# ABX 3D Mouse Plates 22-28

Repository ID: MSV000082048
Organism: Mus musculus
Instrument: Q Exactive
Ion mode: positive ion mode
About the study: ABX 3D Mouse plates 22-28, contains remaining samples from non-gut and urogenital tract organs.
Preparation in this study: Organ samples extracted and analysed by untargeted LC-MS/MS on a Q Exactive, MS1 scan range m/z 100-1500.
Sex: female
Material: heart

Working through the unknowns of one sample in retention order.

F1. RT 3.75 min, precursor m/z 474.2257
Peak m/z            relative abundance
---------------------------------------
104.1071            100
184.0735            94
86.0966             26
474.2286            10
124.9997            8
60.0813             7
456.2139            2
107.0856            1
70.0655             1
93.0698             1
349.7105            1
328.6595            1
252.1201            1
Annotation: Best ion formula, uncertain: C22H37NO8P+. Confidence 0.73.
Peaks: 474.2286 = precursor; 184.0735 = C5H15NO4P+; 124.9997 = C2H6O4P+; 104.1071 = C5H14NO+; 86.0966 = C5H12N+; 60.0813 = C3H10N+
Candidates for C22H37NO8P [M+H]+, with the chance of each: CCC=CC=CC(=O)OCC(COP(=O)(O)OCC[N+](C)(C)C)OC(=O)C=CC=CCC (36%); something else (64%)

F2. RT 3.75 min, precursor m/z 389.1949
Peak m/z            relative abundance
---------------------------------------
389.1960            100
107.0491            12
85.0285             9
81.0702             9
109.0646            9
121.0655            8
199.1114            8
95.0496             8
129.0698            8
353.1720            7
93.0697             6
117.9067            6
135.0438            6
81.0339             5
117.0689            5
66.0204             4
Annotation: Best ion formula, uncertain: C22H29O6+. Confidence 0.64.
Peaks: 389.1960 = precursor; 199.1114 = C14H15O+; 135.0438 = C8H7O2+; 129.0698 = C10H9+; 121.0655 = C8H9O+; 109.0646 = C7H9O+; 107.0491 = C7H7O+; 95.0496 = C6H7O+; 93.0697 = C7H9+; 85.0285 = C4H5O2+; 81.0702 = C6H9+; 81.0339 = C5H5O+
Candidates for C22H28O6 [M+H]+, with the chance of each: 16-phenoxy tetranor Prostaglandin E2, O=C(O)CCCC=CCC1C(=O)CC(O)C1C=CC(O)COc1ccccc1 (10%); COC(=O)CCC=CCC1C(=O)CC(O)C1C=CC(O)COc1ccccc1 (6%); O=C(O)CCCC(O)C(O)C=CC=CC=CC=CC(O)COc1ccccc1 (5%); something else (79%)

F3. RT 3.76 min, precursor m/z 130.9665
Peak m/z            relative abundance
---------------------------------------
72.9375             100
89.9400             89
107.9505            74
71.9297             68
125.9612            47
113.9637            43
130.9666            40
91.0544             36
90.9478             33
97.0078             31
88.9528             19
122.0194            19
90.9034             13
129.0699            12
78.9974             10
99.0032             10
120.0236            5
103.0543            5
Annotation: Probably not a sample metabolite as such: iron adduct ion, FeC2H5NO2+. Confidence 0.97.
